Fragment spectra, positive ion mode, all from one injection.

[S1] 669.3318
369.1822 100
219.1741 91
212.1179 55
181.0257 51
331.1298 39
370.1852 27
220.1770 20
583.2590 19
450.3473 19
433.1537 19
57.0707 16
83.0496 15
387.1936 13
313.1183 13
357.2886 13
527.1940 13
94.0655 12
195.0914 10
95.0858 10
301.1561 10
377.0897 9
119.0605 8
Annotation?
By mass alone: 119.0605 C7H7N2+, 95.0858 C7H11+, 94.0655 C6H8N+, 83.0496 C5H7O+. Formula: undetermined. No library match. Observed at 54.7 min.

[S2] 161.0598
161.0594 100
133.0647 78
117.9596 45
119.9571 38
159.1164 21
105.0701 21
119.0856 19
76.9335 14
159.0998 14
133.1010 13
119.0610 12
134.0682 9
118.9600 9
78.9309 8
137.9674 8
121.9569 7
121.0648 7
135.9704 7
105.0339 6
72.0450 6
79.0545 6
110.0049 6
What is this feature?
Ion formula probably C10H9O2+. Observed at 54.7 min.

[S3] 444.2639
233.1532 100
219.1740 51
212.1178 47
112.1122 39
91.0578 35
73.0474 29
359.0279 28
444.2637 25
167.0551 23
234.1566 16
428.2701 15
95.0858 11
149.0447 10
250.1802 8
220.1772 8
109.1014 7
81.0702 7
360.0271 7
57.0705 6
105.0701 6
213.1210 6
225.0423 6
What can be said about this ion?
By mass alone: 149.0447 C5H9O5+, 112.1122 C7H14N+, 109.1014 C8H13+, 105.0701 C8H9+, 95.0858 C7H11+, 81.0702 C6H9+. Formula: undetermined. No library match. Observed at 54.7 min.

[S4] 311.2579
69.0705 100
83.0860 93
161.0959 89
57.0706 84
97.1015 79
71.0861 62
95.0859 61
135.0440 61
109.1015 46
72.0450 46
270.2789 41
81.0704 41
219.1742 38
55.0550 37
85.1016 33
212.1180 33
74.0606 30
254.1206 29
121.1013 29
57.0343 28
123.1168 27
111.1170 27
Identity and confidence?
A weak lead: MG 16:1, C19H36O4, [M+H-H2O]+. Confidence 0.64. Observed at 54.7 min.
Annotated peaks: 55.0550: C4H7+ | 57.0343: C3H5O+ | 57.0706: C4H9+ | 69.0705: C5H9+ | 71.0861: C5H11+ | 81.0704: C6H9+ | 83.0860: C6H11+ | 85.1016: C6H13+ | 95.0859: C7H11+ | 97.1015: C7H13+ | 109.1015: C8H13+ | 111.1170: C8H15+ | 121.1013: C9H13+ (loss of C10H22O3) | 123.1168: C9H15+ (loss of C10H20O3) | 161.0959: C11H13O+ (loss of C8H22O2)

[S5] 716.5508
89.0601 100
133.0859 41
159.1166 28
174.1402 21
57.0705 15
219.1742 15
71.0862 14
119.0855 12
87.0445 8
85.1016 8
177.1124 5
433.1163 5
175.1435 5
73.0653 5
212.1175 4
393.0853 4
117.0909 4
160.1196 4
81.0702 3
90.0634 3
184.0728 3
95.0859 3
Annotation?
C36H78NO12+; most likely C36H74O12 as [M+NH4]+. No structure assigned. Confidence 0.75. Observed at 54.7 min.
Candidates for C36H74O12 [M+NH4]+, with the chance of each: CCCCCCCCCCCCCCOCCOCCOCCOCCOCCOCCOCCOCCOCCOCCOCCO 0.38 | CCCCCCCCCCCCOCC(CC)OCCOCCOCCOCCOCCOCCOCCOCCOCCOCCO 0.10 | CCCCCCCCCCCCOCCCCOCCOCCOCCOCCOCCOCCOCCOCCOCCOCCO 0.05 | CCCCCCCCOCCOCCOCCOCCOCCOCCOCCOCCOCCOCCOCCOCCCCCC 0.05 | CCCCCCCOCCOCCOCCOCCOCCOCCOCCOCCOCCOCCOCCOCCCCCCC 0.04 | other 0.38
Annotated peaks: 57.0705: C4H9+ | 71.0862: C5H11+ | 73.0653: C4H9O+ | 85.1016: C6H13+ | 87.0445: C4H7O2+ | 89.0601: C4H9O2+ | 119.0855: C9H11+ | 133.0859: C6H13O3+ | 159.1166: C12H15+ | 174.1402: C13H18+• | 177.1124: C8H17O4+ | 219.1742: C15H23O+

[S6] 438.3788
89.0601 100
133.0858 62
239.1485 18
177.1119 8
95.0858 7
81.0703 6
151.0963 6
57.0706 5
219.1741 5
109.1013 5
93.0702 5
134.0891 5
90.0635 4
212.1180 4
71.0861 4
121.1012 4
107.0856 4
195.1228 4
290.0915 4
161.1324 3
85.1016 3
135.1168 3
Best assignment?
C23H52NO6+; most likely C23H48O6 as [M+NH4]+. No structure assigned. Class: Organooxygen compounds. Confidence 0.85. Observed at 54.8 min.
Candidates for C23H48O6 [M+NH4]+, with the chance of each: 2-[2-[2-[2-(2-tridecoxyethoxy)ethoxy]ethoxy]ethoxy]ethanol, CCCCCCCCCCCCCOCCOCCOCCOCCOCCO 0.10 | CCCCCCCCCCCC(C)OCCOCCOCCOCCOCCO (in silico) 0.07 | other 0.83
Annotated peaks: 57.0706: C4H9+ | 71.0861: C5H11+ | 81.0703: C6H9+ | 93.0702: C7H9+ | 95.0858: C7H11+ | 109.1013: C8H13+ | 151.0963: C6H15O4+ | 219.1741: C15H23O+ | 239.1485: C10H23O6+ (loss of C13H29N)

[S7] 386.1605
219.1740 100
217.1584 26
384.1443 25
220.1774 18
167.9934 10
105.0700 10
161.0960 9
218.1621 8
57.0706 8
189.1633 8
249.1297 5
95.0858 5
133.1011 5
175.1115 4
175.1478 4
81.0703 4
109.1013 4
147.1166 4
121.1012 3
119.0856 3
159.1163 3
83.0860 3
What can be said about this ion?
[M+H]+ of C22H27NOS2; a weak lead is CC(C)(C)c1cc(Cn2c(=S)sc3ccccc32)cc(C(C)(C)C)c1O or something close to it. Class: Benzothiazoles. Confidence 0.50. Observed at 54.8 min.
Candidates for C22H27NOS2 [M+H]+, with the chance of each: CC(C)(C)c1cc(Cn2c(=S)sc3ccccc32)cc(C(C)(C)C)c1O 0.21 | CC(C)(C)c1cc(CSc2nc3ccccc3s2)cc(C(C)(C)C)c1O 0.06 | CCC(C)c1cc(Cn2c(=S)sc3ccccc32)cc(C(C)CC)c1O 0.05 | other 0.68
Annotated peaks: 57.0706: C4H9+ | 95.0858: C7H11+ | 105.0700: C8H9+ | 133.1011: C10H13+ | 161.0960: C11H13O+ | 167.9934: C7H6NS2+ | 175.1115: C12H15O+ | 175.1478: C13H19+ | 189.1633: C14H21+ (loss of C8H7NOS2) | 217.1584: C15H21O+ (loss of C7H7NS2) | 219.1740: C15H23O+ (loss of C7H5NS2)

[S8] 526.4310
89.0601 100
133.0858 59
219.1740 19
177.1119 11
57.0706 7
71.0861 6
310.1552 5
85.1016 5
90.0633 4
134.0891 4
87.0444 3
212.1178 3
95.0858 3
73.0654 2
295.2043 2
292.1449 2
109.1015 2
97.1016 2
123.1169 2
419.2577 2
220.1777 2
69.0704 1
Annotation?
Ion formula probably C27H60NO8+. Confidence 0.69. Observed at 54.8 min.
Candidates for C27H56O8 [M+NH4]+, with the chance of each: CCCCCCCCCCCCCOCCOCCOCCOCCOCCOCCOCCO 0.44 | CC(C)CCCCCCCCCCOCCOCCOCCOCCOCCOCCOCCO 0.03 | other 0.53
Annotated peaks: 57.0706: C4H9+ | 71.0861: C5H11+ | 85.1016: C6H13+ | 219.1740: C15H23O+

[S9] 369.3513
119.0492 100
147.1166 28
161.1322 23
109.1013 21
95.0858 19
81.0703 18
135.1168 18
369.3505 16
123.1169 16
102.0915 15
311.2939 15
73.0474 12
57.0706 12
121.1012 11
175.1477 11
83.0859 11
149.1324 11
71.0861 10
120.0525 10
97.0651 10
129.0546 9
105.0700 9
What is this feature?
The ion is C27H45+. Class: Steroids and steroid derivatives. Confidence 0.98. Observed at 54.8 min.
Candidates, with the chance of each: Cholesterol, CC(C)CCCC(C)C1CCC2C3CC=C4CC(O)CCC4(C)C3CCC12C as [M+H-H2O]+ 0.11 | CC(C)CCCC(C)C1CCC2C3C=CC4=CCCCC4(C)C3CCC12C as [M+H]+ 0.09 | Cholesta-3,5-diene, CC(C)CCCC(C)C1CCC2C3CC=C4C=CCCC4(C)C3CCC12C as [M+H]+ 0.06 | other 0.74
Annotated peaks: 57.0706: C4H9+ | 71.0861: C5H11+ | 81.0703: C6H9+ | 83.0859: C6H11+ | 95.0858: C7H11+ | 105.0700: C8H9+ | 109.1013: C8H13+ | 121.1012: C9H13+ | 123.1169: C9H15+ | 135.1168: C10H15+ | 147.1166: C11H15+ | 149.1324: C11H17+ | 161.1322: C12H17+ | 175.1477: C13H19+ (loss of C14H26) | 369.3505: precursor

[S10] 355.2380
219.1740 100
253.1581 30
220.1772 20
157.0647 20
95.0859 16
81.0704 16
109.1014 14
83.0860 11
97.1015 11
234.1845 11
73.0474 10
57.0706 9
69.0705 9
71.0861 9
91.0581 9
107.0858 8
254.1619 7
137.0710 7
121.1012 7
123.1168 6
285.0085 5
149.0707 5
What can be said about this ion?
Ion formula probably C22H31N2O2+. This spectrum alone may not be enough to confirm it. Confidence 0.64. Observed at 54.8 min.
Candidates for C22H30N2O2 [M+H]+, with the chance of each: 1-[(3,5-ditert-butyl-4-hydroxyphenyl)methyl]-3-phenylurea, CC(C)(C)c1cc(CNC(=O)Nc2ccccc2)cc(C(C)(C)C)c1O 0.17 | other 0.83
Annotated peaks: 57.0706: C4H9+ | 69.0705: C5H9+ | 71.0861: C5H11+ | 81.0704: C6H9+ | 83.0860: C6H11+ | 95.0859: C7H11+ | 97.1015: C7H13+ | 107.0858: C8H11+ | 109.1014: C8H13+ | 121.1012: C9H13+ | 123.1168: C9H15+ | 137.0710: C7H9N2O+ | 149.0707: C8H9N2O+ | 157.0647: C11H9O+ (loss of C11H22N2O) | 219.1740: C15H23O+ (loss of C7H8N2O) | 234.1845: C15H24NO+ (loss of C7H7NO) | 253.1581: C18H21O+ (loss of C4H10N2O)

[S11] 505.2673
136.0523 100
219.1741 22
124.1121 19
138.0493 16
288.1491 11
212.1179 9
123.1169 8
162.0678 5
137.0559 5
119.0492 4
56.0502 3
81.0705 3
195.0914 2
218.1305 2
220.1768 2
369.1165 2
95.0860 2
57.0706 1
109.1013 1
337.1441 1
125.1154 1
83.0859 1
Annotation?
By mass alone: 124.1121 C8H14N+, 123.1169 C9H15+. Formula candidates: C23H42N2O8P+ 0.34. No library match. Observed at 54.8 min.

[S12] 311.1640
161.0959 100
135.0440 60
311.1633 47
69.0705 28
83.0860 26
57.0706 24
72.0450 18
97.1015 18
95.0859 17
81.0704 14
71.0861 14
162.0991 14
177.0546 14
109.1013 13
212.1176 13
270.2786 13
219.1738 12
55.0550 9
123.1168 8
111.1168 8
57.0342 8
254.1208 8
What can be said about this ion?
Likely Avobenzone, COc1ccc(C(=O)CC(=O)c2ccc(C(C)(C)C)cc2)cc1 (C20H22O3, [M+H]+). Class: Linear 1,3-diarylpropanoids. Confidence 0.82. Observed at 54.8 min.
Candidates for C20H22O3 [M+H]+, with the chance of each: Avobenzone, COc1ccc(C(=O)CC(=O)c2ccc(C(C)(C)C)cc2)cc1 0.82 | 1-(4-tert-butylphenyl)-3-(3-methoxyphenyl)propane-1,3-dione, COc1cccc(C(=O)CC(=O)c2ccc(C(C)(C)C)cc2)c1 0.05 | other 0.13
Annotated peaks: 55.0550: C4H7+ | 57.0342: C3H5O+ | 57.0706: C4H9+ (*C(C)(C)C) | 69.0705: C5H9+ | 71.0861: C5H11+ | 81.0704: C6H9+ | 83.0860: C6H11+ | 95.0859: C7H11+ | 97.1015: C7H13+ | 109.1013: C8H13+ | 111.1168: C8H15+ | 123.1168: C9H15+ (loss of C11H8O3) | 135.0440: C8H7O2+ methylenedioxybenzyl or methoxybenzoyl | 161.0959: C11H13O+ (*C(=O)c1ccc(C(C)(C)C)cc1) | 177.0546: C10H9O3+ (*C(=O)CC(=O)c1ccc(OC)cc1) | 311.1633: precursor

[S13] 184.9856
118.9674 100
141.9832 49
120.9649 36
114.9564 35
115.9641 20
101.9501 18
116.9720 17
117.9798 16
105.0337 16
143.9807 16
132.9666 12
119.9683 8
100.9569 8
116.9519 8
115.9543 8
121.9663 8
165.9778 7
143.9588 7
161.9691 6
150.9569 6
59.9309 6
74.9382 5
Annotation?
Reads as inorganic or metal-containing ion. Confidence 0.80. Observed at 54.8 min.

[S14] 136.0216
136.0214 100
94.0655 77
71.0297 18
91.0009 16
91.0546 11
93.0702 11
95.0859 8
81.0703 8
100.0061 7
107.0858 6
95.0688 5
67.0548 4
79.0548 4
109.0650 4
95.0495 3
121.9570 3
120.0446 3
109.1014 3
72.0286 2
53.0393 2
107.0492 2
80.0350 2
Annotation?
Ion formula probably C7H6NS+. This spectrum alone may not be enough to confirm it. Some main peaks are unassigned, so the spectrum may be mixed. Observed at 54.8 min.

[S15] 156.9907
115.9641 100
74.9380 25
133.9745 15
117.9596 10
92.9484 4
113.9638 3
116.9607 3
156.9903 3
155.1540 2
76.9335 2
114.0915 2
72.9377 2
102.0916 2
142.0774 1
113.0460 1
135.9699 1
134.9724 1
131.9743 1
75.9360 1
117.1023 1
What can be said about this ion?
Reads as inorganic or metal-containing ion. Confidence 0.80. Observed at 54.8 min.

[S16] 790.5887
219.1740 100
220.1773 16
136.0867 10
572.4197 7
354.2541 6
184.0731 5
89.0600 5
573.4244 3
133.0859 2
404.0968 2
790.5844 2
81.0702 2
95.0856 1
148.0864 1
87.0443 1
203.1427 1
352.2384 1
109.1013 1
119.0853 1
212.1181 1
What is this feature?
Ion formula probably C39H84NO14+. This spectrum alone may not be enough to confirm it. Confidence 0.68. Observed at 54.8 min.
Candidates for C39H80O14 [M+NH4]+, with the chance of each: CCCCCCCCCCCCCOCCOCCOCCOCCOCCOCCOCCOCCOCCOCCOCCOCCOCCO 0.17 | CC(C)CCCCCCCCCCOCCOCCOCCOCCOCCOCCOCCOCCOCCOCCOCCOCCOCCO 0.03 | other 0.80
Annotated peaks: 89.0600: C4H9O2+ | 219.1740: C15H23O+ | 790.5844: precursor

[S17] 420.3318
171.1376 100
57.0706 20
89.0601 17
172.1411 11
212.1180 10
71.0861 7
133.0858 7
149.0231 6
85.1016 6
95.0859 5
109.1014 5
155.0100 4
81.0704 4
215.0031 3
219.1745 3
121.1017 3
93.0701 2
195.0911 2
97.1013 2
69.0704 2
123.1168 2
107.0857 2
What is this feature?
Ion formula probably C22H46NO6+. This spectrum alone may not be enough to confirm it. Confidence 0.70. Observed at 54.8 min.
Candidates for C22H42O6 [M+NH4]+, with the chance of each: Triethylene glycol bis(2-ethylhexanoate), CCCCC(CC)C(=O)OCCOCCOCCOC(=O)C(CC)CCCC 0.54 | other 0.46
Annotated peaks: 57.0706: C4H9+ | 71.0861: C5H11+ | 85.1016: C6H13+ | 95.0859: C7H11+ | 109.1014: C8H13+ | 171.1376: C10H19O2+

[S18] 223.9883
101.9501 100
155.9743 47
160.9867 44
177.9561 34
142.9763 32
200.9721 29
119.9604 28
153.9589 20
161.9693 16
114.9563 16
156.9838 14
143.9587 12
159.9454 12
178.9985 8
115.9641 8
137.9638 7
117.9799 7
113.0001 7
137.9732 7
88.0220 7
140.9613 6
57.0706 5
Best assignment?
Reads as inorganic or metal-containing ion. Confidence 0.80. Observed at 54.8 min.

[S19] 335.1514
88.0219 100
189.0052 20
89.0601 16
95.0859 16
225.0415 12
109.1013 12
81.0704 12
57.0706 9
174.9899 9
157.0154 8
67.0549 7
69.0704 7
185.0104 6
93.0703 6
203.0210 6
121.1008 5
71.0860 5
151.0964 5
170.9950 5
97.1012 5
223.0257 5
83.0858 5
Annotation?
By mass alone: 121.1008 C9H13+, 109.1013 C8H13+, 95.0859 C7H11+, 93.0703 C7H9+, 89.0601 C4H9O2+, 81.0704 C6H9+, 71.0860 C5H11+, 69.0704 C5H9+. Often a marker: 89.0601 (polyethylene glycol unit); isomers are possible. Formula: undetermined. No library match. Observed at 54.8 min.

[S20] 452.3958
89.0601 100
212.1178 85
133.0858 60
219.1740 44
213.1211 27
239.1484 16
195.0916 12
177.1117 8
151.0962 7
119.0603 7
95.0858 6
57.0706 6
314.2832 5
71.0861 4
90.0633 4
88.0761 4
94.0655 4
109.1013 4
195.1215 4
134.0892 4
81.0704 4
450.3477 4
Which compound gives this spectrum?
By mass alone: 133.0858 C6H13O3+, 119.0603 C7H7N2+, 95.0858 C7H11+, 89.0601 C4H9O2+. Often a marker: 133.0858 (polyethylene glycol unit), 89.0601 (polyethylene glycol unit); isomers are possible. Formula: undetermined. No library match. Observed at 54.8 min.

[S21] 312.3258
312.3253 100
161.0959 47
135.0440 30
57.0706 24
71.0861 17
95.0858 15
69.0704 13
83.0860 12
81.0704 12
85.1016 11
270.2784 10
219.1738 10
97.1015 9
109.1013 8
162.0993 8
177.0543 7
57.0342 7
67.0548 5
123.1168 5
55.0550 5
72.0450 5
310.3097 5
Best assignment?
Ion formula probably C20H42NO+. Confidence 0.70. Observed at 54.9 min.
Annotated peaks: 55.0550: C4H7+ | 57.0342: C3H5O+ | 57.0706: C4H9+ | 67.0548: C5H7+ | 69.0704: C5H9+ | 71.0861: C5H11+ | 72.0450: C3H6NO+ | 81.0704: C6H9+ | 83.0860: C6H11+ | 85.1016: C6H13+ | 95.0858: C7H11+ | 97.1015: C7H13+ | 109.1013: C8H13+ | 123.1168: C9H15+ (loss of C11H27NO) | 312.3253: precursor

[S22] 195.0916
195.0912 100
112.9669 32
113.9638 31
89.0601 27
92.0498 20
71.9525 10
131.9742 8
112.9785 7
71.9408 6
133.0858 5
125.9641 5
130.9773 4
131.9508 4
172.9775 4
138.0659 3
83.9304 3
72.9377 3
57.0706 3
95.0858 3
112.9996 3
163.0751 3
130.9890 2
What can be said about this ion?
Reads as inorganic or metal-containing ion. Confidence 0.80. Observed at 54.9 min.

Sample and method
Organism: Nelumbo nucifera
Instrument: Q Exactive
Study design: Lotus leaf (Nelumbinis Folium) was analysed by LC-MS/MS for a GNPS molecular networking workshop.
Method: Q Exactive
Material: leaf
Study: Workshop molecular network
